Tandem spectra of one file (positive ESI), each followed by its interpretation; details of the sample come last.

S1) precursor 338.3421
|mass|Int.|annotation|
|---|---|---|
|338.3423|999|C22H44NO+ precursor|
|321.3164|218|C22H41O+ loss of NH3|
|303.3050|125|C22H39+ loss of H2O + NH3|
|282.2797|15|C18H36NO+ loss of C4H8|
|254.2484|15|C16H32NO+ loss of C6H12|
|212.1999|14||
|163.1499|16||
|149.1330|31|C11H17+|
|135.1185|39||
|128.1069|18|C7H14NO+|
|125.0970|15|C8H13O+|
|123.1169|14|C9H15+|
|121.1012|28|C9H13+|
|114.0933|18||
|111.1172|16|C8H15+|
|111.0821|18||
|109.1022|17|C8H13+|
|107.0866|15|C8H11+|
|100.0764|17|C5H10NO+|
|97.1027|38||
|97.0654|16|C6H9O+|
|95.0871|23||
|83.0875|43||
|81.0722|20||
|71.0887|17||
|69.0726|46||
|57.0732|34||
|55.0579|28||
Best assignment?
Composition C22H44NO+; not identified further. This scan alone may not settle the call. (p = 0.98). RT = 277 s

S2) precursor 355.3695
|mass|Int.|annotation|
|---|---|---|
|355.3679|18|C22H47N2O+ precursor|
|338.3416|999|C22H44NO+ loss of NH3|
|337.2654|12||
|321.3150|214||
|303.3046|116||
|282.2790|11||
|268.2650|14||
|254.2472|12||
|184.1703|13||
|177.1640|11||
|163.1474|14||
|149.1332|25||
|135.1176|32||
|128.1074|11||
|125.0968|12||
|123.1174|11||
|121.1025|22||
|114.0925|13||
|111.1183|14||
|109.1030|14||
|97.1027|29||
|95.0868|18||
|83.0873|30||
|81.0718|14||
|71.0880|11||
|69.0724|27||
|57.0734|18||
|55.0573|17||
What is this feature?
Ion formula probably C22H47N2O+. (p = 0.81). RT = 277 s

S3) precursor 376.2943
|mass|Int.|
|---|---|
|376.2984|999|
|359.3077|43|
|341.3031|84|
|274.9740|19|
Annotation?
Ion formula probably C22H43KNO+. This ion alone may not settle the call. RT = 277 s

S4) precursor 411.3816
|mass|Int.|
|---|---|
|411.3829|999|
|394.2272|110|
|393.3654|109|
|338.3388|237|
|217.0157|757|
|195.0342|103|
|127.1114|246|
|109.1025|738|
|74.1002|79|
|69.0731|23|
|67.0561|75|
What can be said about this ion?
Composition C26H51O3+; not identified further. This scan alone may not settle the call. RT = 278 s

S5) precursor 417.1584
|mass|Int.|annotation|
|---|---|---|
|417.1590|999|C19H31O6P2+ precursor|
|361.0961|121|C15H23O6P2+ loss of C4H8|
|335.1776|105|C19H28O3P+ loss of H3O3P|
|305.0340|47|C11H15O6P2+|
|279.1152|77|C15H20O3P+|
|271.2055|46||
|243.1752|11|C17H23O+|
|241.0618|7||
|229.0022|67|C5H11O6P2+ (piece *OP1OCC2(COP(O)OC2)CO1)|
|223.0518|57|C11H12O3P+|
|215.1426|42|C15H19O+|
|213.1639|11|C16H21+|
|210.9910|5||
|205.0415|7||
|193.0412|6||
|165.0308|7||
|161.1327|6|C12H17+|
|159.0801|13|C11H11O+|
|147.1174|75|C11H15+|
|147.0208|15|C5H8O3P+|
|83.0505|7||
|57.0727|20||
Best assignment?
Likely CC(C)(C)c1ccc(OP2OCC3(COP(O)OC3)CO2)c(C(C)(C)C)c1 (C19H30O6P2, [M+H]+). Class: Benzene and substituted derivatives. (p = 0.79). RT = 282 s.
Structure candidates for C19H30O6P2 [M+H]+, most likely first: CC(C)(C)c1ccc(OP2OCC3(COP(O)OC3)CO2)c(C(C)(C)C)c1 0.79 | other 0.21

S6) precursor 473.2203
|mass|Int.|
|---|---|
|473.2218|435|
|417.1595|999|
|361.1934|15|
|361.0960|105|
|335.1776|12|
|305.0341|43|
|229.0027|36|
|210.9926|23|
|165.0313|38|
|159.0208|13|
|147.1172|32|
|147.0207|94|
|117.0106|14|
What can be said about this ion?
Precursor loses C4H8 to 417.1595. Formula candidates: C23H39O6P2+ (score 0.23, explains 100%). RT = 283 s

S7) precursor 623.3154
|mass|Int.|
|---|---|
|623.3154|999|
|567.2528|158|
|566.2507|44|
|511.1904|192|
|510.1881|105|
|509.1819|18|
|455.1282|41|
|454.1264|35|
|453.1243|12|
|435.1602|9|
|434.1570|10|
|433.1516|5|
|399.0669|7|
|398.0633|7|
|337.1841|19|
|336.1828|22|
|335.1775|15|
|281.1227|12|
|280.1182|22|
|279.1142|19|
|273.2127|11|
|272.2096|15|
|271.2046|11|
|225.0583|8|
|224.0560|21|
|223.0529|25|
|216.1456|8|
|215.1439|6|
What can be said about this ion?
Ion formula probably C33H51O7P2+. The selected precursor is its M+2 isotope peak. RT = 288 s

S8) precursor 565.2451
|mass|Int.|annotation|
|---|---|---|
|565.2475|999|C29H43O7P2+ precursor|
|509.1866|654|C25H35O7P2+ loss of C4H8|
|453.1229|195|C21H27O7P2+|
|397.0569|50||
|377.0957|9||
|335.1797|55||
|297.1307|12||
|279.1155|108|C15H20O3P+|
|271.2056|34|C19H27O+|
|243.1744|8||
|241.0621|16||
|239.0496|10||
|223.0527|136|C11H12O3P+|
|215.1418|23||
|213.1622|11||
|205.0386|14||
|159.0808|11||
What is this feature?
Ion formula probably C29H43O7P2+. (p = 0.58). RT = 290 s

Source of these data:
Species: Homo sapiens
Study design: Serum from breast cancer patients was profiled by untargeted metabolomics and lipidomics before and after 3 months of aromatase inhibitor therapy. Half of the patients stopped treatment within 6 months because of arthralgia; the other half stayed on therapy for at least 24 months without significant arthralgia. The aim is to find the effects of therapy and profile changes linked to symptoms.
This injection: material: serum; treatment: aromatase inhibitor therapy; method: positive mode; time: 3 months; clinical group: no significant arthralgia, stayed on therapy
Dataset: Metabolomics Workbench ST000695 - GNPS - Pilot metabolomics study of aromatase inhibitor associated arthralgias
